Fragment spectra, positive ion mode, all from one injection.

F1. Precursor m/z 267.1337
84.0444 13 (C4H6NO+), 93.0697 2, 121.0646 100 (C8H9O+ (*CCc1ccc(O)cc1)), 130.0497 20 (C5H8NO3+ (*C(=O)CCC(N)C(=O)O)), 138.0911 22 (C8H12NO+ (*NCCc1ccc(O)cc1)), 221.1283 6 (C12H17N2O2+ loss of CH2O2), 250.1069 22 (C13H16NO4+ loss of NH3), 267.1334 12 (C13H19N2O4+ precursor)
Interpretation: Likely gamma-glutamyltyramine, NC(CCC(=O)NCCc1ccc(O)cc1)C(=O)O (C13H18N2O4, [M+H]+). Likely class: Carboxylic acids and derivatives. Elutes at 0.7 min.
Chance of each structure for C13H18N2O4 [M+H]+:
gamma-glutamyltyramine, NC(CCC(=O)NCCc1ccc(O)cc1)C(=O)O (0.72)
NC(=O)CCC(NCCc1ccc(O)cc1)C(=O)O (0.03)
other (0.25)

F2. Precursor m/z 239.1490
89.0596 100 (C4H9O2+ (*CCOCCO)), 107.0704 1, 133.0857 44 (C6H13O3+ (*CCOCCOCCO)), 151.0961 2, 177.1121 4 (C8H17O4+ (*CCOCCOCCOCCO)), 239.1485 11 (C10H23O6+ precursor)
Interpretation: Likely pentaethylene glycol, OCCOCCOCCOCCOCCO (C10H22O6, [M+H]+). Likely class: Organooxygen compounds. Elutes at 0.9 min.
Chance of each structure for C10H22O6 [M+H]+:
pentaethylene glycol, OCCOCCOCCOCCOCCO (0.90)
other (0.10)

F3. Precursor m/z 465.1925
80.0314 1, 107.0490 13 (C7H7O+), 108.0522 7, 173.0374 1, 323.7721 1, 329.9214 1, 333.1518 11 (C13H26NaO8+), 465.1932 100 (C18H34NaO12+ precursor)
Interpretation: Ion C18H34NaO12+, likely [M+Na]+ of C18H34O12; structure open. Another ion of the same compound would help confirm this. Elutes at 1.6 min.

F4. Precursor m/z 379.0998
115.1356 3, 154.9393 2, 185.0419 73 (C6H10NaO5+), 189.8516 3, 217.0473 11 (C10H10NaO4+), 379.0994 100 (C16H20NaO9+ precursor)
Interpretation: Ion C16H20NaO9+, likely [M+Na]+ of C16H20O9; structure open. Elutes at 1.9 min.
Chance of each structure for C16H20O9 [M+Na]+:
COc1cc(C=CC(=O)O)ccc1OC1OC(CO)C(O)C(O)C1O (0.30)
COc1ccc(C=CC(=O)O)c(OC2OC(CO)C(O)C(O)C2O)c1 (0.15)
COc1ccc(C=CC(=O)O)cc1OC1OC(CO)C(O)C(O)C1O (0.13)
other (0.42)

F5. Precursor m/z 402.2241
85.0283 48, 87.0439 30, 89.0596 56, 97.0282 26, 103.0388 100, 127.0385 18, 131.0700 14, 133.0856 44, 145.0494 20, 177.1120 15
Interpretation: Ion C16H34NO10+, likely [M+NH4]+ of C16H30O10; structure open. What was isolated is the M+2 isotope of that ion. Elutes at 2.0 min.

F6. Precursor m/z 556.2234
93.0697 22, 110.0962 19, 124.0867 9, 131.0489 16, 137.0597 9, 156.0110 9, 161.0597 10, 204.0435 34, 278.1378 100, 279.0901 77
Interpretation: By mass alone: 110.0962 C7H12N+, 93.0697 C7H9+. No confident formula. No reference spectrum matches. Elutes at 2.0 min.

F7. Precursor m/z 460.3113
87.0436 9 (C4H7O2+), 89.0596 100 (C4H9O2+), 104.9376 6, 114.9738 6, 133.0854 71 (C6H13O3+), 137.9273 7, 177.1123 30 (C8H17O4+), 230.7460 6, 336.1398 6, 415.2537 26 (C18H39O10+ loss of C2H7N)
Interpretation: [M+NH4]+ of C20H42O10; best candidate, uncertain: PEG-10EO, CCOCCOCCOCCOCCOCCOCCOCCOCCOCCO. Likely class: Organooxygen compounds. Elutes at 2.1 min.
Chance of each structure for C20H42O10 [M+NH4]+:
PEG-10EO, CCOCCOCCOCCOCCOCCOCCOCCOCCOCCO (0.52)
other (0.48)

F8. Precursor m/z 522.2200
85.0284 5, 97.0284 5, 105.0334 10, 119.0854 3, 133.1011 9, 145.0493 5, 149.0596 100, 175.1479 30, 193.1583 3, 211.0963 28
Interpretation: By mass alone: 133.1011 C10H13+, 97.0284 C5H5O2+. Formula candidates: C22H36NO13+ 0.49. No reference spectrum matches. Elutes at 2.4 min.

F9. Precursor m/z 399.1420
75.0566 2, 126.8987 2, 139.9534 2, 152.9332 2, 202.0592 21 (C10H11NaO3+•), 312.1593 2, 360.1300 2, 399.1417 100 (C20H24NaO7+ precursor)
Interpretation: Ion formula probably C20H24NaO7+. Elutes at 2.5 min.
Chance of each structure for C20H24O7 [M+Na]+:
COc1cc(C(O)C(CO)Oc2ccc(C=CCO)cc2OC)ccc1O (0.08)
CC=Cc1cc(O)c(OC(C)C(O)c2cc(O)c(O)c(OC)c2)c(OC)c1 (in silico) (0.03)
other (0.89)

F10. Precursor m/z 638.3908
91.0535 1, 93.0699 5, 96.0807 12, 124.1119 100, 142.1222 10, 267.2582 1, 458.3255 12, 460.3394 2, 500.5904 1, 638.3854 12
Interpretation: Mass differences fit C6H12O6 to 458.3255. By mass alone: 124.1119 C8H14N+, 96.0807 C6H10N+. Formula candidates: C34H56NO10+ 0.26. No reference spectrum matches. Elutes at 2.9 min.

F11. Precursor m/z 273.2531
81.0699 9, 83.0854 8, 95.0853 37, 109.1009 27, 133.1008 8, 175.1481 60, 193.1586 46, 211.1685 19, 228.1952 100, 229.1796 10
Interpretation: Mass differences fit C2H7N to 228.1952. By mass alone: 109.1009 C8H13+, 95.0853 C7H11+, 83.0854 C6H11+. Formula candidates: C15H33N2O2+ 0.25. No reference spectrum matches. Elutes at 4.1 min.

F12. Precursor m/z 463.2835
95.0490 42 (C6H7O+), 105.0695 27 (C8H9+), 119.0855 28 (C9H11+), 133.1006 35 (C10H13+), 145.1006 29 (C11H13+), 157.1011 28 (C12H13+), 159.1167 49 (C12H15+), 161.0958 100 (C11H13O+), 231.1010 51 (C14H15O3+), 463.2840 75 (C30H39O4+ precursor)
Interpretation: Ion formula probably C30H39O4+. Elutes at 4.4 min.
Chance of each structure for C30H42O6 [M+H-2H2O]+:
C=C(C)C=CC(=O)C(C)(O)C1C(O)CC2(C)C3CC=C4C(CC(O)C(=O)C4(C)C)C3(C)C(=O)CC12C (0.17)
other (0.83)

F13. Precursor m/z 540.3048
86.0964 15 (C5H12N+), 104.1068 100 (C5H14NO+), 146.9815 18 (C2H5NaO4P+), 264.2016 2, 264.2552 2, 272.0201 2, 481.2310 49 (C23H39NaO7P+ loss of C3H9N), 489.9696 2, 540.3044 5 (C26H48NNaO7P+ precursor)
Interpretation: Ion C26H48NNaO7P+, likely [M+Na]+ of C26H48NO7P; structure open. Elutes at 4.9 min.

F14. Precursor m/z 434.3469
89.0596 55, 93.0697 14 (C7H9+), 95.0854 34 (C7H11+), 107.0853 26 (C8H11+), 109.1011 20 (C8H13+), 121.1010 23 (C9H13+), 133.0856 85, 135.1165 100 (C10H15+), 191.1792 24 (C14H23+), 209.1380 91 (C9H21O5+)
Interpretation: Ion C23H48NO6+, likely [M+NH4]+ of C23H44O6; structure open. Elutes at 5.0 min.

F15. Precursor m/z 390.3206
83.0855 22 (C6H11+), 89.0595 38, 93.0698 19 (C7H9+), 95.0853 28 (C7H11+), 107.0852 26 (C8H11+), 109.1012 17 (C8H13+), 121.1013 25 (C9H13+), 135.1165 100 (C10H15+), 165.1117 30 (C7H17O4+), 191.1787 32 (C14H23+)
Interpretation: Ion C21H44NO5+, likely [M+NH4]+ of C21H40O5; structure open. Elutes at 5.0 min.

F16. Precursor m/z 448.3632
83.0857 17 (C6H11+), 89.0596 49, 93.0699 15 (C7H9+), 107.0855 34 (C8H11+), 121.1010 26 (C9H13+), 135.1164 100 (C10H15+), 149.1323 16 (C11H17+), 165.1117 27 (C7H17O4+), 191.1790 26 (C14H23+), 407.1835 10
Interpretation: Ion C24H50NO6+, likely [M+NH4]+ of C24H46O6; structure open. Elutes at 5.2 min.

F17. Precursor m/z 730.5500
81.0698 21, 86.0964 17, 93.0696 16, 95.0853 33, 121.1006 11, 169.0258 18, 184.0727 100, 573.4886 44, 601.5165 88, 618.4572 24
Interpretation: By mass alone: 121.1006 C9H13+, 95.0853 C7H11+, 93.0696 C7H9+, 86.0964 C5H12N+, 81.0698 C6H9+. No confident formula. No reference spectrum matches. Elutes at 5.2 min.

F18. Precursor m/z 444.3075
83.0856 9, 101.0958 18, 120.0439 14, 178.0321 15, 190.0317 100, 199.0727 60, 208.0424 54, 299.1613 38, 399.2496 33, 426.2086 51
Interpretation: Mass differences fit C2H7N to 399.2496. By mass alone: 83.0856 C6H11+. No confident formula. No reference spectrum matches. Elutes at 5.3 min.

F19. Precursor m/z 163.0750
105.0334 100 (C7H5O+ loss of C3H6O), 122.0709 4, 123.0787 3, 146.0708 1, 163.0757 20 (C10H11O2+ precursor)
Interpretation: Ion C10H11O2+, likely [M+H]+ of C10H10O2; structure open. Elutes at 5.3 min.
Chance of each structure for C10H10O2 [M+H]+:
Allyl benzoate, C=CCOC(=O)c1ccccc1 (0.31)
Benzoylacetone, CC(=O)CC(=O)c1ccccc1 (0.09)
1-(7-methoxycyclohepta-1,3,4,6-tetraen-1-yl)ethanone, COC1=CC=C=CC=C1C(C)=O (0.03)
other (0.57)

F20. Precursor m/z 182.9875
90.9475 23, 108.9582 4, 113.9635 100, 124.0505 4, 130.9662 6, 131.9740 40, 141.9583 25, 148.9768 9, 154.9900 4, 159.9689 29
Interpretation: Reads as inorganic or metal-containing ion. Elutes at 5.3 min.

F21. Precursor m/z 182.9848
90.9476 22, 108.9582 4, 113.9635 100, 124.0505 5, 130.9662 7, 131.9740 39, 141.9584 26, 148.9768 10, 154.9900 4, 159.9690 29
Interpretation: Reads as inorganic or metal-containing ion. Elutes at 5.4 min.

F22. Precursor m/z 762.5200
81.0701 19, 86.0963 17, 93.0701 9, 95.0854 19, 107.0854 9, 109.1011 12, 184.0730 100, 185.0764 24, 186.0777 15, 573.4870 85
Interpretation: By mass alone: 109.1011 C8H13+, 107.0854 C8H11+, 95.0854 C7H11+, 93.0701 C7H9+, 86.0963 C5H12N+, 81.0701 C6H9+. No confident formula. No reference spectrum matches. Elutes at 5.4 min.

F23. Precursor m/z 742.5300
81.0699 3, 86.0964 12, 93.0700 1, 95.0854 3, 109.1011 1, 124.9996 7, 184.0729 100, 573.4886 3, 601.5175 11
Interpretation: Ion formula probably C41H75NO8P+. What was isolated is the M+2 isotope of that ion. Elutes at 5.4 min.

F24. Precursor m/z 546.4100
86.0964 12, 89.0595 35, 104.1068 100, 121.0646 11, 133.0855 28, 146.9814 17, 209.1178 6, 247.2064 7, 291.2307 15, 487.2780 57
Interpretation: By mass alone: 104.1068 C5H14NO+, 89.0595 C4H9O2+, 86.0964 C5H12N+. Often a marker: 104.1068 (choline), 89.0595 (polyethylene glycol unit); isomers are possible. No confident formula. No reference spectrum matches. Elutes at 5.4 min.

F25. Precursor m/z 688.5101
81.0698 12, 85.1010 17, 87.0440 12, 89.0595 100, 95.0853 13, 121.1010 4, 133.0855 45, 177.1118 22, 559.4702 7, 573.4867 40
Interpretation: By mass alone: 95.0853 C7H11+, 89.0595 C4H9O2+, 87.0440 C4H7O2+, 85.1010 C6H13+, 81.0698 C6H9+. Often a marker: 89.0595 (polyethylene glycol unit); isomers are possible. No confident formula. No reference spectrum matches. Elutes at 5.4 min.

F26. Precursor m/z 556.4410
85.1010 22 (C6H13+), 87.0442 5 (C4H7O2+), 89.0596 100 (C4H9O2+), 111.1168 4 (C8H15+), 117.0910 10 (C6H13O2+), 133.0857 63 (C6H13O3+), 177.1122 22 (C8H17O4+), 257.2462 4 (C16H33O2+), 371.2275 5 (C16H35O9+), 539.4125 8 (C28H59O9+ loss of NH3)
Interpretation: Tentatively Octaethylene glycol monododecyl ether, CCCCCCCCCCCCOCCOCCOCCOCCOCCOCCOCCOCCO or a related isomer (C28H58O9, [M+NH4]+). Elutes at 5.5 min.
Chance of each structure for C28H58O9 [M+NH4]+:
Octaethylene glycol monododecyl ether, CCCCCCCCCCCCOCCOCCOCCOCCOCCOCCOCCOCCO (0.58)
other (0.42)

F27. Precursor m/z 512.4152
85.1011 19 (C6H13+), 87.0440 2, 89.0596 100 (C4H9O2+), 117.0914 2, 133.0857 54 (C6H13O3+), 177.1118 18 (C8H17O4+), 257.2472 4 (C16H33O2+), 271.1875 2, 327.2012 5 (C14H31O8+), 495.3900 14 (C26H55O8+ loss of NH3)
Interpretation: Tentatively Dodecylheptaglycol, CCCCCCCCCCCCOCCOCCOCCOCCOCCOCCOCCO or a related isomer (C26H54O8, [M+NH4]+). Elutes at 5.5 min.
Chance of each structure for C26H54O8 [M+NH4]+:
Dodecylheptaglycol, CCCCCCCCCCCCOCCOCCOCCOCCOCCOCCOCCO (0.70)
other (0.30)

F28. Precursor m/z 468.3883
82.8816 5, 83.0859 5 (C6H11+), 85.1012 9 (C6H13+), 89.0596 100, 133.0856 48, 161.8661 6, 177.1124 25, 451.3633 13 (C24H51O7+ loss of NH3), 457.3697 7
Interpretation: Ion C24H54NO7+, likely [M+NH4]+ of C24H50O7; structure open. Elutes at 5.5 min.
Chance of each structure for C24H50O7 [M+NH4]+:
Hexaethylene glycol monododecyl ether, CCCCCCCCCCCCOCCOCCOCCOCCOCCOCCO (0.15)
CCCCCCCCCCC(C)OCCOCCOCCOCCOCCOCCO (in silico) (0.05)
CCCCCCCC(CCCC)OCCOCCOCCOCCOCCOCCO (0.04)
other (0.76)

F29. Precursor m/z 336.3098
85.1010 14 (C6H13+), 89.0595 100, 95.0854 2, 97.1010 2, 107.0699 6 (C4H11O3+), 109.1011 1, 133.0857 24, 151.0963 62 (C6H15O4+), 257.2467 1, 319.2837 15 (C18H39O4+ loss of NH3)
Interpretation: [M+NH4]+ of C18H38O4; probably Triethylene Glycol Monododecyl Ether, CCCCCCCCCCCCOCCOCCOCCO or a near isomer. Elutes at 5.5 min.
Chance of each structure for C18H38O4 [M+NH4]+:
Triethylene Glycol Monododecyl Ether, CCCCCCCCCCCCOCCOCCOCCO (0.72)
2-[2-[2-(10-methylundecoxy)ethoxy]ethoxy]ethanol, CC(C)CCCCCCCCCOCCOCCOCCO (0.06)
2-[2-[2-(3-methylundecoxy)ethoxy]ethoxy]ethanol, CCCCCCCCC(C)CCOCCOCCOCCO (0.05)
2-[2-[2-(9-methylundecoxy)ethoxy]ethoxy]ethanol, CCC(C)CCCCCCCCOCCOCCOCCO (0.04)
2-[2-[2-(5-methylundecoxy)ethoxy]ethoxy]ethanol, CCCCCCC(C)CCCCOCCOCCOCCO (0.03)
other (0.10)

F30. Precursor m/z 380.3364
85.1011 15 (C6H13+), 89.0595 100, 107.0703 4, 133.0854 43, 151.0960 5 (C6H15O4+), 177.1116 7, 183.1460 3, 195.1221 40 (C8H19O5+), 317.8986 3, 363.3101 31 (C20H43O5+ loss of NH3)
Interpretation: [M+NH4]+ of C20H42O5; probably 3,6,9,12-Tetraoxatetracosan-1-ol, CCCCCCCCCCCCOCCOCCOCCOCCO or a near isomer. Likely class: Organooxygen compounds. Elutes at 5.5 min.
Chance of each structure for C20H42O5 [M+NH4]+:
3,6,9,12-Tetraoxatetracosan-1-ol, CCCCCCCCCCCCOCCOCCOCCOCCO (0.83)
2-[2-[2-[2-(3-methylundecoxy)ethoxy]ethoxy]ethoxy]ethanol, CCCCCCCCC(C)CCOCCOCCOCCOCCO (0.06)
other (0.11)

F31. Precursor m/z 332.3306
91.0541 47 (C7H7+), 240.2681 28 (C16H34N+ loss of C7H8), 332.3304 100 (C23H42N+ precursor)
Interpretation: Benzyl-dimethyl-tetradecylammonium, CCCCCCCCCCCCCC[N+](C)(C)Cc1ccccc1 or a close isomer (C23H42N, [M]+). Elutes at 5.5 min.
Chance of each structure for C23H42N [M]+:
Benzyl-dimethyl-tetradecylammonium, CCCCCCCCCCCCCC[N+](C)(C)Cc1ccccc1 (0.97)
other (0.03)

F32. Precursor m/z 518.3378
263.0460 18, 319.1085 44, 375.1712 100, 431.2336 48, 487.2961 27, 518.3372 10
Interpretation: Mass differences fit CH5N to 487.2961. Formula candidates: C32H44N3O3+ 0.22. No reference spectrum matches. Elutes at 5.5 min.

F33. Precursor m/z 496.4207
83.0855 4, 85.1011 14 (C6H13+), 87.0440 3, 89.0596 100, 97.1012 4 (C7H13+), 133.0857 53, 177.1119 16, 283.1741 16 (C12H27O7+), 285.2779 4, 479.3921 12 (C26H55O7+ loss of NH3)
Interpretation: Ion C26H58NO7+, likely [M+NH4]+ of C26H54O7; structure open. Elutes at 5.7 min.
Chance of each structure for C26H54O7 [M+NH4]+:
3,6,9,12,15,18-Hexaoxadotriacontan-1-ol, CCCCCCCCCCCCCCOCCOCCOCCOCCOCCOCCO (0.30)
CCCCCCCCCCCCC(C)OCCOCCOCCOCCOCCOCCO (in silico) (0.07)
other (0.63)

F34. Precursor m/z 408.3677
85.1012 29 (C6H13+), 89.0596 100, 133.0263 4, 133.0856 47, 151.0966 5 (C6H15O4+), 177.1126 12, 179.0451 4, 195.1219 42 (C8H19O5+), 308.0908 4, 391.3385 31
Interpretation: Tentatively 2-[2-[2-(2-tetradecoxyethoxy)ethoxy]ethoxy]ethanol, CCCCCCCCCCCCCCOCCOCCOCCOCCO or a related isomer (C22H46O5, [M+NH4]+). Likely class: Organooxygen compounds. Elutes at 5.7 min.
Chance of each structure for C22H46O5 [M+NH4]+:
2-[2-[2-(2-tetradecoxyethoxy)ethoxy]ethoxy]ethanol, CCCCCCCCCCCCCCOCCOCCOCCOCCO (0.67)
other (0.33)

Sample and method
Organism: Cucumis melo
Acquired on: Q Exactive
Material: root, end section
Genotype: FZB42 bmyA mutant
Treatment: Bacillus velezensis FZB42
Time: 5 days
Study: bacterized roots
Keywords: Bacterized melon roots
